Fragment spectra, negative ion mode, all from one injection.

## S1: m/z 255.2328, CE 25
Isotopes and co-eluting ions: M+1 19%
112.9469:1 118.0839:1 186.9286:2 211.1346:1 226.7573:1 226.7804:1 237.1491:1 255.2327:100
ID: Reads as inorganic or metal-containing ion. This scan alone may not settle the call. It comes off at 289 s.

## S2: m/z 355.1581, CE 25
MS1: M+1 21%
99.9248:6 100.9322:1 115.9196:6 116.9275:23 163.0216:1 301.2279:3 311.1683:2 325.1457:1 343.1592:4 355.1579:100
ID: Reads as iron adduct ion (FeC17H31O4-). It comes off at 308 s.

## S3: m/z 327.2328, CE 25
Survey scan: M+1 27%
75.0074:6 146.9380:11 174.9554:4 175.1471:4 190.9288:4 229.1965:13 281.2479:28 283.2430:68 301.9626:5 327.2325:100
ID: Likely the lipid FA 22:6 (C22H32O2, [M-H]-). It comes off at 289 s.
Fragment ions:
- m/z 327.2325 C22H31O2- precursor
- m/z 283.2430 C21H31- (CO2 lost)
- m/z 229.1965 C17H25- (C5H6O2 lost)

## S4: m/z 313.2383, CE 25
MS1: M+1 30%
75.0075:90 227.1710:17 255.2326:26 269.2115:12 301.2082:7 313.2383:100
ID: Ion C18H33O4-, likely [M-H]- of C18H34O4; structure open. It comes off at 299 s.

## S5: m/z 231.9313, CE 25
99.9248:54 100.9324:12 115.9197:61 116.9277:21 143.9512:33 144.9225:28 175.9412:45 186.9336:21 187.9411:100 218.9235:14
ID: Reads as inorganic or metal-containing ion. It comes off at 298 s.

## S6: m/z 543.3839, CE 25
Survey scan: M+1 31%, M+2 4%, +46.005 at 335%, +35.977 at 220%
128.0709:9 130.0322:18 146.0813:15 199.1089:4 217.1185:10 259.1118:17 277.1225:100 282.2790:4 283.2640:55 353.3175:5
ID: Ion C29H55N2O5S-, likely [M-H]- of C29H56N2O5S; structure open. It comes off at 300 s.
Structure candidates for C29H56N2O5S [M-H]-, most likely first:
- CCCCCCCCCCCCCCCCCC(=O)SCCNC(=O)CCNC(=O)C(O)C(C)(C)CO (in silico) (0.17)
- none of these (0.83)
Fragment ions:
- m/z 353.3175 C21H41N2O2- (C8H14O3S lost)
- m/z 283.2640 C18H35O2-
- m/z 282.2790 C18H36NO-
- m/z 217.1185 C9H17N2O4-
- m/z 146.0813 C6H12NO3-
- m/z 130.0322 C5H8NOS-
- m/z 128.0709 C6H10NO2-

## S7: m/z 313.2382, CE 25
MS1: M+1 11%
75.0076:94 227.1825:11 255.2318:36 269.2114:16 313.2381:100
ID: Ion C18H33O4-, likely [M-H]- of C18H34O4; structure open. It comes off at 308 s.

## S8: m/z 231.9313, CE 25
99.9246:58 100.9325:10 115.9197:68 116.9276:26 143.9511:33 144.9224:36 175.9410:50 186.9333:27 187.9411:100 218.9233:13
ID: Reads as inorganic or metal-containing ion. It comes off at 306 s.

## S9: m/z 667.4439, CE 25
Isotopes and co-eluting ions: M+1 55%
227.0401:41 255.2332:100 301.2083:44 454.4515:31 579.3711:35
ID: Tentative composition C37H63O10-. It comes off at 295 s.
Fragment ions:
- m/z 255.2332 C16H31O2-
- m/z 227.0401 C6H11O9-

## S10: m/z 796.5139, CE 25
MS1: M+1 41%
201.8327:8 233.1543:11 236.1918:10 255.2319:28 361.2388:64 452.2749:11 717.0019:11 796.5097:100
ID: Ion C43H75NO10P-, likely [M-H]- of C43H76NO10P; structure open. Likely class: Glycerophospholipids. It comes off at 302 s.
Fragment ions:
- m/z 796.5097 C43H75NO10P- precursor
- m/z 361.2388 C22H33O4-
- m/z 255.2319 C16H31O2-
- m/z 233.1543 C15H21O2-

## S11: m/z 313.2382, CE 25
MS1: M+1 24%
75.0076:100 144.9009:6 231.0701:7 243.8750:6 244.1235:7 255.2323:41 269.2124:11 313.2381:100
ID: Ion C18H33O4-, likely [M-H]- of C18H34O4; structure open. It comes off at 292 s.

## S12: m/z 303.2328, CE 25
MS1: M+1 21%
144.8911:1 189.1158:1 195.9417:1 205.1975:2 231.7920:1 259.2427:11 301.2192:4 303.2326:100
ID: Tentatively the lipid FA 20:4 (C20H32O2, [M-H]-). This scan alone may not settle the call. It comes off at 297 s.
Fragment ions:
- m/z 303.2326 C20H31O2- precursor
- m/z 259.2427 C19H31- (CO2 lost)

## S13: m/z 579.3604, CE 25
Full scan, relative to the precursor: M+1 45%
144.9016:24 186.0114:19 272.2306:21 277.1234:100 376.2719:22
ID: Tentative composition C29H56ClN2O5S-. This scan alone may not settle the call. It comes off at 293 s.

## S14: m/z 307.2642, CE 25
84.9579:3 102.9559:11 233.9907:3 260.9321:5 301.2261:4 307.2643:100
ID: Tentative composition C20H35O2-. The spectrum may be mixed. It comes off at 297 s.

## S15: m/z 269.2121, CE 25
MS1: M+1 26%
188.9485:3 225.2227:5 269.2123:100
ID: The ion is C16H29O3-. This scan alone may not settle the call. It comes off at 289 s.
Fragment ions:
- m/z 269.2123 C16H29O3- precursor
- m/z 225.2227 C15H29O- (CO2 lost)

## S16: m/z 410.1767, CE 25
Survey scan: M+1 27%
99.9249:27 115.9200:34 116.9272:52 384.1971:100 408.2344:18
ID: Reads as iron adduct ion (FeC17H37NO4Cl-). It comes off at 299 s.

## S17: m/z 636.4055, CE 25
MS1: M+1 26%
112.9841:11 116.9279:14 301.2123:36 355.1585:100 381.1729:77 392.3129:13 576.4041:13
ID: Tentative formulas, best first: C34H58N3O6S- 0.22. It comes off at 294 s.

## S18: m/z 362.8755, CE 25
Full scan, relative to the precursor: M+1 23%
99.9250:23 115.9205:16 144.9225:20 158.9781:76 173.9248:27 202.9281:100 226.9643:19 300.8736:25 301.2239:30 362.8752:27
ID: Reads as inorganic or metal-containing ion. It comes off at 291 s.

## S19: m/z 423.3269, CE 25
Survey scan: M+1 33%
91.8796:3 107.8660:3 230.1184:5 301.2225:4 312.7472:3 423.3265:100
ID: Tentative composition C29H43O2-. It comes off at 301 s.

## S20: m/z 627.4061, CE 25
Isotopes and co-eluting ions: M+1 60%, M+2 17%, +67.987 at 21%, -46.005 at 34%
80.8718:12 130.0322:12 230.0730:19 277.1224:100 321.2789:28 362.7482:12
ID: Tentative formulas, best first: C41H55O5- 0.73. Under C41H55O5-: main product ions: 321.2789 C21H37O2-, 277.1224 C19H17O2-. It comes off at 311 s.

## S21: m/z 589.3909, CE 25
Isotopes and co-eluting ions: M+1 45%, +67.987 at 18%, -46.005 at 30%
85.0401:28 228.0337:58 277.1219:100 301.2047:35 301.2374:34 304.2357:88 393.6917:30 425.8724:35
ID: The ion is C30H57N2O7S-. Likely class: Fatty Acyls. This scan alone may not settle the call. It comes off at 292 s.
Fragment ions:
- m/z 301.2374 C17H33O4-
- m/z 301.2047 C19H27NO2-•
- m/z 277.1219 C11H21N2O4S-
- m/z 228.0337 C9H10NO4S-
- m/z 85.0401 C3H5N2O-

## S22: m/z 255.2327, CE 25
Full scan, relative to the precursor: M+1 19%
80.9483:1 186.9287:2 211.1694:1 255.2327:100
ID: Tentative composition C16H31O2-. It comes off at 296 s.

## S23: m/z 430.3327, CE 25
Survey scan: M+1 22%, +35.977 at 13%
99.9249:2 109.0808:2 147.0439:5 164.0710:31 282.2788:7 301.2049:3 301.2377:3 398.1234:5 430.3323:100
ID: Tentatively N-Stearoyl phenylalanine, CCCCCCCCCCCCCCCCCC(=O)NC(Cc1ccccc1)C(=O)O or a related isomer (C27H45NO3, [M-H]-). It comes off at 293 s.
Structure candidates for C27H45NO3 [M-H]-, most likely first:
- N-Stearoyl phenylalanine, CCCCCCCCCCCCCCCCCC(=O)NC(Cc1ccccc1)C(=O)O (0.53)
- CCCCCCCCCCCCCCCCCC(=O)NC(CC(=O)O)c1ccccc1 (in silico) (0.04)
- none of these (0.43)
Fragment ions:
- m/z 430.3323 C27H44NO3- precursor
- m/z 164.0710 C9H10NO2-

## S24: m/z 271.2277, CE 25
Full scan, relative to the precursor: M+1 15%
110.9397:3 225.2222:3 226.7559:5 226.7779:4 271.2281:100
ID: Tentative composition C16H31O3-. It comes off at 298 s.

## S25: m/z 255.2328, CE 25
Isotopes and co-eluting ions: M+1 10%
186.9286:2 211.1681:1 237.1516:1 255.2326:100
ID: Reads as inorganic or metal-containing ion. This scan alone may not settle the call. It comes off at 310 s.

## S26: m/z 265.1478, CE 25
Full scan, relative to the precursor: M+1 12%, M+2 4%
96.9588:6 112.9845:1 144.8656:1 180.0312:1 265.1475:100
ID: Tentative composition C12H25O4S-. It comes off at 302 s.

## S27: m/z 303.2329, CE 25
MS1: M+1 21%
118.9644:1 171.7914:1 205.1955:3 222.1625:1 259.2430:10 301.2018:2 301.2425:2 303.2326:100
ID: Tentatively the lipid FA 20:4 (C20H32O2, [M-H]-). It comes off at 290 s.
Fragment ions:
- m/z 303.2326 C20H31O2- precursor
- m/z 259.2430 C19H31- (CO2 lost)
- m/z 222.1625 C14H22O2-•
- m/z 205.1955 C15H25- (C5H6O2 lost)

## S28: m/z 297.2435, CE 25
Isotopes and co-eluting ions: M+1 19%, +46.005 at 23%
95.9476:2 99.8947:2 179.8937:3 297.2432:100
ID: Tentative composition C18H33O3-. It comes off at 295 s.

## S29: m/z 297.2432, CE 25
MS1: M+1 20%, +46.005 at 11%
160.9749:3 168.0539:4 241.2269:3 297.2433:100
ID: The ion is C18H33O3-. This scan alone may not settle the call. It comes off at 304 s.

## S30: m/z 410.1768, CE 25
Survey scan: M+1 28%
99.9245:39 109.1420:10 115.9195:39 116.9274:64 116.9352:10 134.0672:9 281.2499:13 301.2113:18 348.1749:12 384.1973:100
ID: Reads as iron adduct ion (FeC17H37NO4Cl-). It comes off at 292 s.

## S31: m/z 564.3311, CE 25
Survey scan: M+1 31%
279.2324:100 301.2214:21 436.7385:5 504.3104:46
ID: Ion C27H51NO9P-, likely [M+HCOO]- of C26H50NO7P; structure open. Likely class: Glycerophospholipids. It comes off at 298 s.
Fragment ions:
- m/z 504.3104 C25H47NO7P- (C2H4O2 lost)
- m/z 279.2324 C18H31O2-

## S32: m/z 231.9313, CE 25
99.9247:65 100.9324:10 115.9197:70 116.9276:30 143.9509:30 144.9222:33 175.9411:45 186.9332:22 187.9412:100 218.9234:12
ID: Reads as inorganic or metal-containing ion. It comes off at 292 s.

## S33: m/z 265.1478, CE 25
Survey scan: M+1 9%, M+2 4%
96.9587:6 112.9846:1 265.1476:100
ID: Tentative composition C12H25O4S-. This scan alone may not settle the call. It comes off at 309 s.

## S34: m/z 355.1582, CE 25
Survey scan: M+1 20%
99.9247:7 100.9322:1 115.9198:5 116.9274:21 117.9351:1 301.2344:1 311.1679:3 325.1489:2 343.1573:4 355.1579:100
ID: Reads as iron adduct ion (FeC17H31O4-). It comes off at 300 s.

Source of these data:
Species: Mus musculus
Instrument: Thermo Q Exactive Plus Orbitrap
Method: negative mode, reversed phase C18
Treatment: 24 h fasting, no NAC
Material: liver
Genotype: wild type
Title: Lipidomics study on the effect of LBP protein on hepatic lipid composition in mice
